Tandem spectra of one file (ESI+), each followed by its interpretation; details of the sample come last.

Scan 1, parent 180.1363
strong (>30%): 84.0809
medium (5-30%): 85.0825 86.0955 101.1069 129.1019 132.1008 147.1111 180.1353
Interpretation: Fragments with one fitting formula: 86.0955 C5H12N+, 84.0809 C5H10N+. Possible markers: 84.0809 (lysine or pipecolate immonium). Retention 1.1 min.

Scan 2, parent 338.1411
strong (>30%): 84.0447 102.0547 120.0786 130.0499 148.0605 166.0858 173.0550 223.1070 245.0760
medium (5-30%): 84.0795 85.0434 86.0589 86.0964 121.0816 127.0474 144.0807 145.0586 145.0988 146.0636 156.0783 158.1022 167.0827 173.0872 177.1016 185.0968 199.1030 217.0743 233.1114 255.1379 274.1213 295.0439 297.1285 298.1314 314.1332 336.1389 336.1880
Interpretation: Fragments with one fitting formula: 144.0807 C10H10N+, 130.0499 C5H8NO3+, 102.0547 C4H8NO2+, 86.0964 C5H12N+, 86.0589 C4H8NO+, 84.0795 C5H10N+, 84.0447 C4H6NO+. Possible markers: 86.0964 (leucine or isoleucine immonium), 84.0447 (glutamate or glutamine fragment). Retention 1.2 min.

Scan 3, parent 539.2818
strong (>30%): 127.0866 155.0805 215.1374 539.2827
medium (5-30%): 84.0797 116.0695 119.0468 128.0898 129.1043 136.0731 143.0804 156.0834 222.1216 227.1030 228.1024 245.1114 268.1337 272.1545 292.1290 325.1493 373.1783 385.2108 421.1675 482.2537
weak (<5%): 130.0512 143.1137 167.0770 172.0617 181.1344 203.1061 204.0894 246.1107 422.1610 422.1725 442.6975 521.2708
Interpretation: C24H39N6O8+; most likely C24H38N6O8 as [M+H]+. No structure assigned. Class: Polypeptides. A better scan would help confirm this. Retention 1.3 min.
Candidates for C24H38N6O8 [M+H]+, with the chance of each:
  18% CC(C)C(NC(=O)C1CCCN1C(=O)CNC(=O)C1CC(O)CN1C(=O)C1CCCN1C(=O)CN)C(=O)O (in silico)
  82% not listed
Peak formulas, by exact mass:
  539.2827 C24H39N6O8+ precursor
  521.2708 C24H37N6O7+ (loss of H2O)
  421.1675 C19H25N4O7+ (loss of C5H14N2O)
  385.2108 C22H29N2O4+ (loss of C2H10N4O4)
  373.1783 C23H23N3O2+•
  325.1493 C14H21N4O5+
  292.1290 C14H18N3O4+
  272.1545 C7H22N5O6+
  268.1337 C17H18NO2+
  245.1114 C10H17N2O5+
  228.1024 C14H14NO2+
  215.1374 C10H19N2O3+
  203.1061 C13H15O2+
  181.1344 C10H17N2O+
  172.0617 C8H6N5+
  155.0805 C7H11N2O2+
  143.0804 C6H11N2O2+
  127.0866 C6H11N2O+
  119.0468 C6H5N3+•
  116.0695 C5H10NO2+
  84.0797 C5H10N+

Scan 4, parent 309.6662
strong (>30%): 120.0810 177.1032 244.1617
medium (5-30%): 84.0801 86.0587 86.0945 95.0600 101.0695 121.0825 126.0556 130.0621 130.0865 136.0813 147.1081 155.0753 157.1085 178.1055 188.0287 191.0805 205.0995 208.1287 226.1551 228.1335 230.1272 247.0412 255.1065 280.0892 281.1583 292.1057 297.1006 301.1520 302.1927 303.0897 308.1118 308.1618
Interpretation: Fragments with one fitting formula: 101.0695 C4H9N2O+, 95.0600 C5H7N2+, 86.0587 C4H8NO+, 84.0801 C5H10N+. Possible markers: 84.0801 (lysine or pipecolate immonium). Retention 1.2 min.

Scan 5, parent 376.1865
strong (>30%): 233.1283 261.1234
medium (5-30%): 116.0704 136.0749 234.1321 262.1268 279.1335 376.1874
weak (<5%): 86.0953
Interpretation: Likely Pro-Tyr-Pro, O=C(NC(Cc1ccc(O)cc1)C(=O)N1CCCC1C(=O)O)C1CCCN1 or a close isomer (C19H25N3O5, [M+H]+). Retention 1.1 min.
Candidates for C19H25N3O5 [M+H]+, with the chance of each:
  74% Pro-Tyr-Pro, O=C(NC(Cc1ccc(O)cc1)C(=O)N1CCCC1C(=O)O)C1CCCN1
  26% not listed
Peak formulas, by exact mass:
  376.1874 C19H26N3O5+ precursor
  279.1335 C14H19N2O4+ (loss of C5H7NO)
  261.1234 C14H17N2O3+ (loss of C5H9NO2)
  233.1283 C13H17N2O2+ (loss of C6H9NO3)
  136.0749 C8H10NO+
  116.0704 C5H10NO2+

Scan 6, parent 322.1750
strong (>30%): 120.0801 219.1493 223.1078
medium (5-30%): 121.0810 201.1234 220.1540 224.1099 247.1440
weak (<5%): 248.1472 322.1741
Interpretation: Likely Val-Phe-Gly, CC(C)C(N)C(=O)NC(Cc1ccccc1)C(=O)NCC(=O)O or a close isomer (C16H23N3O4, [M+H]+). Class: Polypeptides. Retention 1.2 min.
Candidates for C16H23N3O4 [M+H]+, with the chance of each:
  78% Val-Phe-Gly, CC(C)C(N)C(=O)NC(Cc1ccccc1)C(=O)NCC(=O)O
  22% not listed
Peak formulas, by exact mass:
  322.1741 C16H24N3O4+ precursor
  247.1440 C14H19N2O2+ (loss of C2H5NO2)
  223.1078 C11H15N2O3+ (loss of C5H9NO)
  219.1493 C13H19N2O+ (loss of C3H5NO3)
  201.1234 C9H17N2O3+ (loss of C7H7NO)
  120.0801 C8H10N+

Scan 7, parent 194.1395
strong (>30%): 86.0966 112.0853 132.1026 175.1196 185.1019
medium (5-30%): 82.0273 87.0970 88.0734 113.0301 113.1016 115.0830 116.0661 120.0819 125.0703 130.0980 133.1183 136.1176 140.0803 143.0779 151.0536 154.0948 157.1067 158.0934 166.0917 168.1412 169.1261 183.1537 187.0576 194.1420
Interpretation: C8H20NO4+; most likely C8H19NO4 as [M+H]+. No structure assigned. A better scan would help confirm this. Retention 1.3 min.
Peak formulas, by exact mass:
  132.1026 C6H14NO2+ (loss of C2H6O2)
  86.0966 C5H12N+ (loss of C3H8O4)
  82.0273 C4H4NO+ (loss of C4H16O3)

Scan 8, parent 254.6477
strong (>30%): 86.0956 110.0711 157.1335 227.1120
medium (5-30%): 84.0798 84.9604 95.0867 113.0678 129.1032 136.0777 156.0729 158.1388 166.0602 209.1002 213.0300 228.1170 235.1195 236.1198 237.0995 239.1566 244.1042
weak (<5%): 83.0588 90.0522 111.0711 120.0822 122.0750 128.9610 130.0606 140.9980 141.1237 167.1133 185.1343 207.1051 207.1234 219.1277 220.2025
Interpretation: No annotation. Retention 1.3 min.

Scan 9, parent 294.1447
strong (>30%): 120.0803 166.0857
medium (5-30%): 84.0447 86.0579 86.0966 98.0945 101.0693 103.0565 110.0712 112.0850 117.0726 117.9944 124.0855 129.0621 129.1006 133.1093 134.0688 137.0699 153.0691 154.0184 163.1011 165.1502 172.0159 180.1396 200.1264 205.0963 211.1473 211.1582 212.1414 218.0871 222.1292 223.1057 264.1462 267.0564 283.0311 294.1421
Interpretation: C14H20N3O4+; most likely C14H19N3O4 as [M+H]+. No structure assigned. Retention 1.2 min.
Candidates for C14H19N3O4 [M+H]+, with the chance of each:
  20% Ala-Gly-Phe, CC(N)C(=O)NCC(=O)NC(Cc1ccccc1)C(=O)O
  3% CNCC(=O)NCC(=O)NC(Cc1ccccc1)C(=O)O (in silico)
  77% not listed
Peak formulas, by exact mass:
  294.1421 C14H20N3O4+ precursor
  223.1057 C11H15N2O3+ (loss of C3H5NO)
  205.0963 C11H13N2O2+ (loss of C3H7NO2)
  200.1264 C10H18NO3+ (loss of C4H2N2O)
  166.0857 C9H12NO2+ (loss of C5H8N2O2)
  153.0691 C12H9+ (loss of C2H11N3O4)
  137.0699 C7H9N2O+ (loss of C7H11NO3)
  124.0855 C6H10N3+ (loss of C8H10O4)
  120.0803 C8H10N+ (loss of C6H10N2O4)
  110.0712 C5H8N3+ (loss of C9H12O4)
  86.0966 C5H12N+
  84.0447 C4H6NO+

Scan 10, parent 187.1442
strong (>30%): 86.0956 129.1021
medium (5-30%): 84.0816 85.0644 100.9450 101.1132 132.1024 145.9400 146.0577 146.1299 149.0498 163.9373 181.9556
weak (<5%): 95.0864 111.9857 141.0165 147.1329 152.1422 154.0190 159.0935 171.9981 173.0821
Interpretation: C9H19N2O2+; most likely C9H18N2O2 as [M+H]+. No structure assigned. Retention 1.3 min.
Peak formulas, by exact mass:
  132.1024 C6H14NO2+ (loss of C3H5N)
  129.1021 C6H13N2O+ (loss of C3H6O)
  86.0956 C5H12N+ (loss of C4H7NO2)
  85.0644 C5H9O+ (loss of C4H10N2O)
  84.0816 C5H10N+ (loss of C4H9NO2)

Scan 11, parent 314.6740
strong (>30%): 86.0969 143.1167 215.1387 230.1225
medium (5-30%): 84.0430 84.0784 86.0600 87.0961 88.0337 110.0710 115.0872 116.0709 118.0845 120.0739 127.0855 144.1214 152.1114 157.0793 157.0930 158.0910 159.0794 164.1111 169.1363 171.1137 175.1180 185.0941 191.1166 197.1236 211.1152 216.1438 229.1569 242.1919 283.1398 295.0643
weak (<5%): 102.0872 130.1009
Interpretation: Fragments with one fitting formula: 86.0969 C5H12N+, 86.0600 C4H8NO+. Possible markers: 86.0969 (leucine or isoleucine immonium). Retention 1.1 min.

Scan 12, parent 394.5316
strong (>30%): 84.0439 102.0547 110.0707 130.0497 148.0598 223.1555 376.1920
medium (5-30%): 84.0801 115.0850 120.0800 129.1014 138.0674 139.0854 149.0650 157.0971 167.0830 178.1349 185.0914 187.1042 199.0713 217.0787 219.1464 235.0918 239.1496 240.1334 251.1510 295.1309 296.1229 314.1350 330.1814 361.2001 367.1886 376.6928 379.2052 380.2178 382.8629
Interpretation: Fragments with one fitting formula: 130.0497 C5H8NO3+, 120.0800 C8H10N+, 102.0547 C4H8NO2+, 84.0801 C5H10N+, 84.0439 C4H6NO+. Possible markers: 84.0801 (lysine or pipecolate immonium), 84.0439 (glutamate or glutamine fragment). Retention 1.3 min.

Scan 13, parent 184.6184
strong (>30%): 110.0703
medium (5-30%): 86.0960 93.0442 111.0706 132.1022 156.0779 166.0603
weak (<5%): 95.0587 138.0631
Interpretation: Not annotated. Retention 1.2 min.

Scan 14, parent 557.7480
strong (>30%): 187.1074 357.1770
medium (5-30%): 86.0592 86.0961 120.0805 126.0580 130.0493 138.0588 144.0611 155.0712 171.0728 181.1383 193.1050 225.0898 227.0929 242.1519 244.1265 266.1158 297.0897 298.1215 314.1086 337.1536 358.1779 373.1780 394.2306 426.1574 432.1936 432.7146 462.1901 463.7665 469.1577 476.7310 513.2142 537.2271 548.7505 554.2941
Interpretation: Fragments with one fitting formula: 130.0493 C5H8NO3+, 120.0805 C8H10N+, 86.0961 C5H12N+, 86.0592 C4H8NO+. Retention 1.2 min.

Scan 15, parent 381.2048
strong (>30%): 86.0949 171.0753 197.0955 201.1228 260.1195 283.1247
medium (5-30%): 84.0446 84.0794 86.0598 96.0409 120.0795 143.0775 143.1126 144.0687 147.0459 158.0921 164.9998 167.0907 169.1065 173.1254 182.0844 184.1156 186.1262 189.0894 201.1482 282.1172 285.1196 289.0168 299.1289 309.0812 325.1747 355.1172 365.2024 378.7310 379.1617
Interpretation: Fragments with one fitting formula: 86.0598 C4H8NO+, 84.0794 C5H10N+, 84.0446 C4H6NO+. Possible markers: 84.0794 (lysine or pipecolate immonium), 84.0446 (glutamate or glutamine fragment). Retention 1.2 min.

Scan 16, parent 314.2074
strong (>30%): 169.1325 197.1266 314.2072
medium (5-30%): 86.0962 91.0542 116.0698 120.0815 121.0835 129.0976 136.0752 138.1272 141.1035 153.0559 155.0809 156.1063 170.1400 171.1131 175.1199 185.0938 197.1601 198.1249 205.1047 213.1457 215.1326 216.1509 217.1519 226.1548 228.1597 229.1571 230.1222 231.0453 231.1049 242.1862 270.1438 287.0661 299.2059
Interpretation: Tentative composition C15H28N3O4+. Retention 1.2 min.
Candidates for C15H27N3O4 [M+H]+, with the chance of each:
  14% Pro-Val-Val, CC(C)C(NC(=O)C(NC(=O)C1CCCN1)C(C)C)C(=O)O
  3% CC=C(N)C(=O)NC(C(=O)NC(C(=O)O)C(C)C)C(C)CC (in silico)
  83% not listed
Peak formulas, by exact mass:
  314.2072 C15H28N3O4+ precursor
  270.1438 C12H20N3O4+ (loss of C3H8)
  242.1862 C12H24N3O2+ (loss of C3H4O2)
  229.1571 C14H19N3+•
  228.1597 C12H22NO3+ (loss of C3H6N2O)
  226.1548 C11H20N3O2+ (loss of C4H8O2)
  197.1266 C10H17N2O2+ (loss of C5H11NO2)
  171.1131 C8H15N2O2+ (loss of C7H13NO2)
  169.1325 C9H17N2O+ (loss of C6H11NO3)
  155.0809 C7H11N2O2+ (loss of C8H17NO2)
  138.1272 C9H16N+ (loss of C6H12N2O4)
  136.0752 C8H10NO+ (loss of C7H18N2O3)
  120.0815 C8H10N+ (loss of C7H18N2O4)
  116.0698 C5H10NO2+ (loss of C10H18N2O2)
  91.0542 C7H7+
  86.0962 C5H12N+

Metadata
Study organism: Homo sapiens
Acquired on: maXis
Medium: brain heart infusion broth
Method: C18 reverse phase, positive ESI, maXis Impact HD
Material: culture supernatant
Extract: SPE, 100% methanol elution
Strain: Enterococcus faecalis TX2137
Setting: aerobic
Project: HMP cultures full set
Tags: bacteria, cultures, gut
Repository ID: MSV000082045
